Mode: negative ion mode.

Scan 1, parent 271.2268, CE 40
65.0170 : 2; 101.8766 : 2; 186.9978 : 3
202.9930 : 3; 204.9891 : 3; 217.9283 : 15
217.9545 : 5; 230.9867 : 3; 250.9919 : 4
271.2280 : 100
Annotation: Composition C16H31O3-; not identified further. A better scan would help confirm this. It comes off at 8.1 min.

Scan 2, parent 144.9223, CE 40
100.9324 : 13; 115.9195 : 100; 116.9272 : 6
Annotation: Reads as inorganic or metal-containing ion. It comes off at 8.1 min.

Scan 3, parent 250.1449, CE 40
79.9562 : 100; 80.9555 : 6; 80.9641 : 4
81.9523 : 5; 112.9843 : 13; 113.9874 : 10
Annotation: Reads as inorganic or metal-containing ion. The spectrum may be mixed. It comes off at 8.1 min.

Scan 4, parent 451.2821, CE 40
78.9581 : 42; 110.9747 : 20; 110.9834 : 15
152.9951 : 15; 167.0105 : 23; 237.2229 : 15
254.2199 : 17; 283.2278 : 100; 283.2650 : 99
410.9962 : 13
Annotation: Composition C22H44O7P-; not identified further. A better scan would help confirm this. The spectrum may be mixed. It comes off at 8.0 min.

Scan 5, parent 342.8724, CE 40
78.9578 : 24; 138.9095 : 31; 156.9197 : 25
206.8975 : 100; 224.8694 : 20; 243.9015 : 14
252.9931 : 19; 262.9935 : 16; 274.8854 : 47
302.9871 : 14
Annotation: Reads as inorganic or metal-containing ion. The spectrum may be mixed. It comes off at 8.1 min.

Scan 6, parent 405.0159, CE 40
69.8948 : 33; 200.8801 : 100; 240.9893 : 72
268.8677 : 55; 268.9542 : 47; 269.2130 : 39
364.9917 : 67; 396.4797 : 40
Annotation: Reads as inorganic or metal-containing ion. A better scan would help confirm this. It comes off at 8.0 min.

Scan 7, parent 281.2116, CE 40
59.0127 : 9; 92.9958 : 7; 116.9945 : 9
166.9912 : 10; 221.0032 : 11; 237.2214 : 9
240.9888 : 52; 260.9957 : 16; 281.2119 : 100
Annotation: Tentative composition C17H29O3-. The spectrum may be mixed. It comes off at 8.0 min.

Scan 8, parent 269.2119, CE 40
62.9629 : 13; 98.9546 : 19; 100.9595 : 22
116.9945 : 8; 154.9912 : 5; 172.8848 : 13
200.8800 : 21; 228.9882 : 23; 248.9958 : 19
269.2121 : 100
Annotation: Tentative composition C16H29O3-. May be an in-source fragment. It comes off at 8.1 min.

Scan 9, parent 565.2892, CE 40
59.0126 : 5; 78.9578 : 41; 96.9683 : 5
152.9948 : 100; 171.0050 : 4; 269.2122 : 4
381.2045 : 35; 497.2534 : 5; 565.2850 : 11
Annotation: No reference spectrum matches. Ranked ion formulas (unconfirmed): C30H46O8P-, score 0.24; C25H46N2O10P-, score 0.08. It comes off at 8.1 min.

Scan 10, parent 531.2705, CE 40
78.9579 : 32 O3P-; 103.9183 : 13; 108.8621 : 12
152.9951 : 15; 225.2233 : 14; 227.2019 : 17
253.2462 : 12; 295.2636 : 100 C19H35O2-; 450.9758 : 14
463.2843 : 47
Annotation: Tentative composition C24H45NaO9P-. This ion alone may not settle the call. It comes off at 8.0 min.

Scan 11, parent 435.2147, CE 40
78.9577 : 8 O3P-; 110.9839 : 6 CH4O4P-; 167.0106 : 5 C4H8O5P-
185.0212 : 7 C4H10O6P-; 199.1689 : 3; 217.8380 : 10
239.2010 : 42 C15H27O2-; 267.1982 : 4; 267.2326 : 100 C17H31O2-
268.2365 : 3
Annotation: Tentatively the lipid LPG 14:1 (C20H39O9P, [M-H-H2O]-). This ion alone may not settle the call. The spectrum may be mixed. It comes off at 8.1 min.

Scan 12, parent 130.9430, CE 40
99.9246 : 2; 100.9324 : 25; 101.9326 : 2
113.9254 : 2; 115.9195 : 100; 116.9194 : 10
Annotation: Reads as inorganic or metal-containing ion. It comes off at 8.0 min.

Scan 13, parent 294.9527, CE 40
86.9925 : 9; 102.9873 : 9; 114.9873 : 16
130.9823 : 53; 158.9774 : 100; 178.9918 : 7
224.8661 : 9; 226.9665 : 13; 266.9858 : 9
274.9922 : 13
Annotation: Reads as inorganic or metal-containing ion. The spectrum may be mixed. It comes off at 8.1 min.

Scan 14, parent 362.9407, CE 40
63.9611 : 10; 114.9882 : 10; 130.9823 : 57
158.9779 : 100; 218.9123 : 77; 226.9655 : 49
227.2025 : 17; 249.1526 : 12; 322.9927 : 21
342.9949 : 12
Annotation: Reads as inorganic or metal-containing ion. It comes off at 8.0 min.

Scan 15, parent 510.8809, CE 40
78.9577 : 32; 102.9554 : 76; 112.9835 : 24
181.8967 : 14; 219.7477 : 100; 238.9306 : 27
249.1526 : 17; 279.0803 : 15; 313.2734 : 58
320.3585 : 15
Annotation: Reads as inorganic or metal-containing ion. The spectrum may be mixed. It comes off at 8.0 min.

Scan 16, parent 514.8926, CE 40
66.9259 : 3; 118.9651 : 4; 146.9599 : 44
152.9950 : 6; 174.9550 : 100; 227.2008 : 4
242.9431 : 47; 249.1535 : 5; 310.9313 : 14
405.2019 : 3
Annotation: Reads as inorganic or metal-containing ion. A better scan would help confirm this. It comes off at 8.0 min.

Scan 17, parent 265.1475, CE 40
79.9563 : 3; 96.9589 : 87 HO4S-; 112.9844 : 5
115.9192 : 3; 178.9908 : 4; 216.9892 : 7
218.2161 : 16; 224.9969 : 3; 244.9838 : 6
265.1481 : 100 precursor
Annotation: [M-H]- of C12H26O4S; probably Dodecyl sulfate, CCCCCCCCCCCCOS(=O)(=O)O or a near isomer. It comes off at 8.0 min.
Possible structures for C12H26O4S [M-H]- (probability): Dodecyl sulfate, CCCCCCCCCCCCOS(=O)(=O)O: 87%; other: 13%

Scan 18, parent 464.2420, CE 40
78.9575 : 17 O3P-; 110.9843 : 4; 167.0112 : 6 C4H8O5P-
196.0383 : 6; 221.7477 : 6; 225.1855 : 26 C14H25O2-
267.1978 : 10; 267.2323 : 100 C17H31O2-; 295.2639 : 9 C19H35O2-
296.2675 : 51
Annotation: [M-H]- of C21H40NO8P; a weak lead is CCCCC=CCCCCCCCC(=O)OCC(O)COP(=O)(O)OCCNC(C)=O or something close to it. The spectrum may be mixed. It comes off at 8.0 min.
Possible structures for C21H40NO8P [M-H]- (probability): CCCCC=CCCCCCCCC(=O)OCC(O)COP(=O)(O)OCCNC(C)=O: 21%; CCCCC=CCCCCCCCC(=O)NCCOP(=O)(O)OCC(O)COC(C)=O: 3%; other: 76%

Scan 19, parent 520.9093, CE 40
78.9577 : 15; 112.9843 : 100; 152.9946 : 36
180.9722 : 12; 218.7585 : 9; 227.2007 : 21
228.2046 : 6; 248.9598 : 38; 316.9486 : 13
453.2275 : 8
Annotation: Reads as inorganic or metal-containing ion. It comes off at 8.1 min.

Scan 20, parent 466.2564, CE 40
59.0127 : 18 C2H3O2-; 78.9578 : 20 O3P-; 196.0373 : 14 C5H11NO5P-
214.0486 : 5 C12H8NO3-; 223.2062 : 14 C15H27O-; 225.2222 : 6 C15H29O-
251.2009 : 6 C16H27O2-; 269.2119 : 100 C16H29O3-; 269.2415 : 7
466.2572 : 38 precursor
Annotation: C21H41NO8P-; most likely C21H42NO8P as [M-H]-. No structure assigned. Likely class: Glycerophospholipids. It comes off at 8.1 min.

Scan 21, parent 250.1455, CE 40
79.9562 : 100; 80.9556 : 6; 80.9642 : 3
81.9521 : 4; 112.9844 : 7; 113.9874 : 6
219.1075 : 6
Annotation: Reads as inorganic or metal-containing ion. The spectrum may be mixed. It comes off at 8.1 min.

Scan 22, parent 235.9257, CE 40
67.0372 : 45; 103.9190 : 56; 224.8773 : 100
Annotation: Reads as inorganic or metal-containing ion. A better scan would help confirm this. It comes off at 8.1 min.

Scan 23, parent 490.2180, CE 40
65.0133 : 5; 78.9580 : 16 O3P-; 130.8925 : 5
140.0110 : 10; 196.0374 : 9; 225.1858 : 100 C14H25O2-
225.2091 : 9; 422.2326 : 71
Annotation: Tentatively the lipid LPE 14:1 (C19H38NO7P, [M-H+HCOONa]-). This ion alone may not settle the call. It comes off at 8.0 min.

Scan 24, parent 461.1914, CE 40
78.9579 : 3; 96.9584 : 3; 193.2250 : 2
225.1855 : 100 C14H25O2-; 226.1882 : 3; 232.9690 : 2
265.1500 : 3; 381.9044 : 3; 393.2047 : 37 C18H34O7P-
Annotation: C19H35NaO9P-; most likely C18H35O7P as [M-H+HCOONa]-. No structure assigned. This ion alone may not settle the call. It comes off at 8.1 min.

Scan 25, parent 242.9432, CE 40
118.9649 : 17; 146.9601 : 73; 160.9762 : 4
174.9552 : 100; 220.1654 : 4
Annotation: Reads as inorganic or metal-containing ion. A better scan would help confirm this. It comes off at 8.0 min.

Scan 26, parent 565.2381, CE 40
59.0128 : 12 C2H3O2-; 78.9577 : 44 O3P-; 152.9948 : 100
194.0978 : 4; 269.2119 : 10 C16H29O3-; 324.2626 : 4
381.2041 : 27; 403.7758 : 5; 441.2097 : 4
497.2521 : 26
Annotation: Tentative composition C23H43NaO12P-. This ion alone may not settle the call. The spectrum may be mixed. It comes off at 8.1 min.

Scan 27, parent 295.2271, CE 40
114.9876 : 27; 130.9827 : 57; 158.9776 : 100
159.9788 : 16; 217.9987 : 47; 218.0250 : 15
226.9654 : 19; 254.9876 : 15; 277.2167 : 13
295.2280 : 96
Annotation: Tentative composition C18H31O3-. Some main peaks are unassigned, so the spectrum may be mixed. The spectrum may be mixed. It comes off at 8.1 min.

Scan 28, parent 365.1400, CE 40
53.0015 : 5 CH2NaO-; 132.9796 : 6; 160.9753 : 7
183.0116 : 26 C8H7O3S-; 200.9967 : 5; 220.2532 : 13
220.2797 : 13; 297.1530 : 100 C16H25O3S-; 297.1926 : 6
324.9932 : 6
Annotation: Tentative composition C17H26NaO5S-. This ion alone may not settle the call. The spectrum may be mixed. It comes off at 8.0 min.

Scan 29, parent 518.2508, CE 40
78.9578 : 100 O3P-; 152.9947 : 81; 192.9885 : 21
218.0721 : 54; 225.1852 : 60 C14H25O2-; 227.2003 : 10 C14H27O2-
290.0419 : 15; 292.0595 : 14; 500.2406 : 15
518.2521 : 33 precursor
Annotation: Tentatively the lipid LPS 16:0 (C22H44NO9P, [M+Na-2H]-). This ion alone may not settle the call. It comes off at 8.1 min.

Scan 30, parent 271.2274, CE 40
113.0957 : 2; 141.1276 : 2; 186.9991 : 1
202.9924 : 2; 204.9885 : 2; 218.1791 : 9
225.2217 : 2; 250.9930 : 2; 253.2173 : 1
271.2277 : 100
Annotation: Composition C16H31O3-; not identified further. It comes off at 8.1 min.

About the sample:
Organism or sample type: Edwardsiella tarda
Mass spectrometer: Agilent 6470A
Preparation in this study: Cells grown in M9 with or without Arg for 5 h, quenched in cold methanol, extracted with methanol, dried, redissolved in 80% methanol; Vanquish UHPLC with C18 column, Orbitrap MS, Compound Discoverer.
Strain: ATCC 15947
Treatment: control (no arginine)
Material: Bacterial cells
Medium: M9 minimal medium
Time: 5 h
Project: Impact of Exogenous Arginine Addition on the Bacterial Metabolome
